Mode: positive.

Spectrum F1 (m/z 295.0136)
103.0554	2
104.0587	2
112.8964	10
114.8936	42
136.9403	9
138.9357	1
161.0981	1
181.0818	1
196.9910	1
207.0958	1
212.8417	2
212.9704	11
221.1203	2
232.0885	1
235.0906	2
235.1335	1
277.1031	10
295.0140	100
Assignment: Likely inorganic or metal-containing ion. (p = 0.80). It comes off at 26 s.

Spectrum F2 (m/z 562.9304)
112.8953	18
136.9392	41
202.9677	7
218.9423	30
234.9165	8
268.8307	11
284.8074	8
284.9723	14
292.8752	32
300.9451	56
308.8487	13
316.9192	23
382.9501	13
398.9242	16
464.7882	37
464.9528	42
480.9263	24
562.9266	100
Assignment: Likely inorganic or metal-containing ion. (p = 0.80). It comes off at 25 s.

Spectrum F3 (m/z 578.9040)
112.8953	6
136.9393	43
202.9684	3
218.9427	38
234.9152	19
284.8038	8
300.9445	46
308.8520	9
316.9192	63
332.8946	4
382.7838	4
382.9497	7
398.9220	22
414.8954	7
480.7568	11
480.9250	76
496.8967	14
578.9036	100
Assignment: Likely inorganic or metal-containing ion. (p = 0.80). It comes off at 25 s.

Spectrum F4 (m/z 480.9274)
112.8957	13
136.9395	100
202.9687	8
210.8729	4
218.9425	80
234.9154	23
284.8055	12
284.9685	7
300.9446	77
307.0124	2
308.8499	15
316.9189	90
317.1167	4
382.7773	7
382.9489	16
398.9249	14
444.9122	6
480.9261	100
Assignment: Likely inorganic or metal-containing ion. (p = 0.80). It comes off at 24 s.

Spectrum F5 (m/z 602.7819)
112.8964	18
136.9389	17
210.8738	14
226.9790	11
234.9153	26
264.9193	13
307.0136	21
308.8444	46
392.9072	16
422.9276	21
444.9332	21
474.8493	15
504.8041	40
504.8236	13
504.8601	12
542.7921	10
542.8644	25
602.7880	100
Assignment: Likely inorganic or metal-containing ion. (p = 0.65). It comes off at 28 s.

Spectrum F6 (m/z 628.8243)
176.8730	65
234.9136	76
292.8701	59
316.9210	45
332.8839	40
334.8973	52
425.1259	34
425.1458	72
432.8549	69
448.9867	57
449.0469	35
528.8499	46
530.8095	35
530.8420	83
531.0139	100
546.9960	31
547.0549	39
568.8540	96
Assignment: Likely inorganic or metal-containing ion. (p = 0.65). It comes off at 28 s.

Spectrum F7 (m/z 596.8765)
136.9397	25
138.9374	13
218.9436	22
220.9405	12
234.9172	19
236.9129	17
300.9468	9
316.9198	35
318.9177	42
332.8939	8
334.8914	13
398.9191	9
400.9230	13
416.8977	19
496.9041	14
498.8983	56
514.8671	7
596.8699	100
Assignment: Likely inorganic or metal-containing ion. (p = 0.80). It comes off at 25 s.

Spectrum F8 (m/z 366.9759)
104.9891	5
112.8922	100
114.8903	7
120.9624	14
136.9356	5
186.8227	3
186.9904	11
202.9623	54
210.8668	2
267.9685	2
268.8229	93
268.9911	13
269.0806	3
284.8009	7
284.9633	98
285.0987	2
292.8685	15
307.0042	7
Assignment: Likely inorganic or metal-containing ion. (p = 0.80). It comes off at 23 s.

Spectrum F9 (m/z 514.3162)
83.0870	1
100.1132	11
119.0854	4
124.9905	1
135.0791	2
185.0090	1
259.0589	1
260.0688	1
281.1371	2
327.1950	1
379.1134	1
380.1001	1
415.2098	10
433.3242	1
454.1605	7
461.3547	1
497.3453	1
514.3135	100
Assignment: By mass alone: 119.0854 C9H11+. It comes off at 38 s.

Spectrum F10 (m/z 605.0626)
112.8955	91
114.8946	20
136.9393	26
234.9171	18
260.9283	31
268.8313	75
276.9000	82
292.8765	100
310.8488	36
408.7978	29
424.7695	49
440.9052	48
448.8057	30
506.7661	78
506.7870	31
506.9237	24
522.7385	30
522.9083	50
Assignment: Likely inorganic or metal-containing ion. (p = 0.80). It comes off at 22 s.

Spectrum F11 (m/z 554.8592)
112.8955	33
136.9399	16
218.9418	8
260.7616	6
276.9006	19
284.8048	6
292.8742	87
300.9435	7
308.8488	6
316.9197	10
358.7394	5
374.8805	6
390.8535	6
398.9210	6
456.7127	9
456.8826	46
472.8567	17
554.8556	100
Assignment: Likely inorganic or metal-containing ion. (p = 0.80). It comes off at 25 s.

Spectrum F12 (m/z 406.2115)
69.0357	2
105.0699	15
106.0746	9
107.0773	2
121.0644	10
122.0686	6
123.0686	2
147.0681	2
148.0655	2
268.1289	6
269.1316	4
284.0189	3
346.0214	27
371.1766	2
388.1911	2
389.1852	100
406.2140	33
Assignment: Mass differences fit NH3 to 389.1852. Tentative formulas, best first: C24H28N3O3+ (score 0.89, explains 58%). Top candidate: [M+H]+ of C24H27N3O3. Under C24H28N3O3+: fragments: 389.1852 C24H25N2O3+, 269.1316 C21H17+, 121.0644 C8H9O+, 105.0699 C8H9+. It comes off at 33 s.

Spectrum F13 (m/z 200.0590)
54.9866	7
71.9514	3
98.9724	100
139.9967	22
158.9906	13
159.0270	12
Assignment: Reads as calcium adduct ion (CaC7H14NO3+). (p = 0.58). It comes off at 9 s.

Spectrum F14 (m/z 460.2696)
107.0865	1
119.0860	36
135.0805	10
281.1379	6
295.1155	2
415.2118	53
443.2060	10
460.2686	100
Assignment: Ion formula probably C26H38NO6+. (p = 0.59). It comes off at 38 s.
Annotated peaks: m/z 119.0860 C9H11+; m/z 135.0805 C9H11O+; m/z 281.1379 C15H21O5+ (loss of C11H17NO); m/z 415.2118 C24H31O6+ (loss of C2H7N); m/z 460.2686 C26H38NO6+ (precursor)

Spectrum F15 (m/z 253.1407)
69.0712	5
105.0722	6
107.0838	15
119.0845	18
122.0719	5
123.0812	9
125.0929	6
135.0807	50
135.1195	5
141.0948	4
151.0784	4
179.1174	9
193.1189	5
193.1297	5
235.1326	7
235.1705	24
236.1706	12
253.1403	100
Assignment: Ion formula probably C12H22NaO4+. (p = 0.56). It comes off at 32 s.
Candidates for C12H22O4 [M+Na]+, with the chance of each: Diethyl suberate, CCOC(=O)CCCCCCC(=O)OCC (0.34); something else (0.66)
Annotated peaks: m/z 123.0812 C8H11O+ (loss of C4H11NaO3); m/z 125.0929 C6H14NaO+ (loss of C6H8O3); m/z 135.0807 C9H11O+ (loss of C3H11NaO3); m/z 193.1189 C10H18NaO2+ (loss of C2H4O2); m/z 253.1403 C12H22NaO4+ (precursor)

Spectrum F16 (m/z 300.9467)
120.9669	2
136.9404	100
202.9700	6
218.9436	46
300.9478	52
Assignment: Likely inorganic or metal-containing ion. (p = 0.80). It comes off at 27 s.

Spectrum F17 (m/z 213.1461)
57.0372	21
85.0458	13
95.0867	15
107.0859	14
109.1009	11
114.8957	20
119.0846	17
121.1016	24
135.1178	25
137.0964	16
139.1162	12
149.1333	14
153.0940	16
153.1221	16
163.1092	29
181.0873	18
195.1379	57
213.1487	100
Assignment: By mass alone: 137.0964 C9H13O+. It comes off at 31 s.

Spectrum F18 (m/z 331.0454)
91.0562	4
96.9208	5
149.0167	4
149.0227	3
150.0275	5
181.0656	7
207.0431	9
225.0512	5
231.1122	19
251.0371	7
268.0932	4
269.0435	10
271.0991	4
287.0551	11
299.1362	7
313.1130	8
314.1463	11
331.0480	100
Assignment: Likely inorganic or metal-containing ion. This scan alone may not settle the call. (p = 0.78). It comes off at 22 s.

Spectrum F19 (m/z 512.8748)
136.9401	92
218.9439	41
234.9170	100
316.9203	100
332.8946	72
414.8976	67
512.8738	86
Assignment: Likely inorganic or metal-containing ion. (p = 0.80). It comes off at 24 s.

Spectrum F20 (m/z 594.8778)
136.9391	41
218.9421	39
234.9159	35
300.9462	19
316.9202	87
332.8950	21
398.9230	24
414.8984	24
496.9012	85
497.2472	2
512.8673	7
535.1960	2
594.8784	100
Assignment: Likely inorganic or metal-containing ion. (p = 0.80). It comes off at 25 s.

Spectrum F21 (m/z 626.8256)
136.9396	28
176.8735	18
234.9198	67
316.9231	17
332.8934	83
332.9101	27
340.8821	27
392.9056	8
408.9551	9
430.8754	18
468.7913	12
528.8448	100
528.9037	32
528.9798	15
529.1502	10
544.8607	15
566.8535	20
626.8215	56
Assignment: Likely inorganic or metal-containing ion. (p = 0.65). It comes off at 28 s.

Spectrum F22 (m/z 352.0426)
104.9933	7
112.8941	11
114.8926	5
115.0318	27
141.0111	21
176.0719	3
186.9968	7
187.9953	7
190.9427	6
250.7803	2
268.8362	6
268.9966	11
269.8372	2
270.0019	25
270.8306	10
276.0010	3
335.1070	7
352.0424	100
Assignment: Tentatively Meloxicam, Cc1cnc(NC(=O)C2=C(O)c3ccccc3S(=O)(=O)N2C)s1 (C14H13N3O4S2, [M+H]+). (p = 0.66). It comes off at 22 s.
Candidates for C14H13N3O4S2 [M+H]+, with the chance of each: Meloxicam, Cc1cnc(NC(=O)C2=C(O)c3ccccc3S(=O)(=O)N2C)s1 (0.66); Cc1csc(NC(=O)C2=C(O)c3ccccc3S(=O)(=O)N2C)n1 (0.03); something else (0.31)
Annotated peaks: m/z 115.0318 C4H7N2S+; m/z 141.0111 C5H5N2OS+; m/z 187.9953 C5H6N3OS2+ (loss of C9H8O3); m/z 270.0019 C11H10O4S2+•; m/z 276.0010 C12H8N2O2S2+•; m/z 352.0424 C14H14N3O4S2+ (precursor)

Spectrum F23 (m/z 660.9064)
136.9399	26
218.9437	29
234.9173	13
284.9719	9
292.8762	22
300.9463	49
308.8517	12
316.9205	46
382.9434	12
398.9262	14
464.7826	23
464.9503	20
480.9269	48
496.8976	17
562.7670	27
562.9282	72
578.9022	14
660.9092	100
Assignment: Likely inorganic or metal-containing ion. (p = 0.80). It comes off at 26 s.

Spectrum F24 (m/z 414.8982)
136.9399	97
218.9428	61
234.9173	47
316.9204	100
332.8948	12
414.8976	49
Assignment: Likely inorganic or metal-containing ion. (p = 0.80). It comes off at 24 s.

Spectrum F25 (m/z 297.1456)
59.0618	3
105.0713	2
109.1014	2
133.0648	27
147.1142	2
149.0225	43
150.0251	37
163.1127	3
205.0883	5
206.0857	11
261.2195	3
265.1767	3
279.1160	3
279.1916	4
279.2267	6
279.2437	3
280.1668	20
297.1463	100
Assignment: Ion formula probably C14H21N2O5+. The call may need more than this one scan. It comes off at 32 s.

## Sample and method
Sample metadata: method: positive mode QTOF; run type: pooled QC
Project: Metabolomics Workbench ST000680 - GNPS - Functional genomics study on Non Alcoholic fatty liver disease (NAFLD) - part III
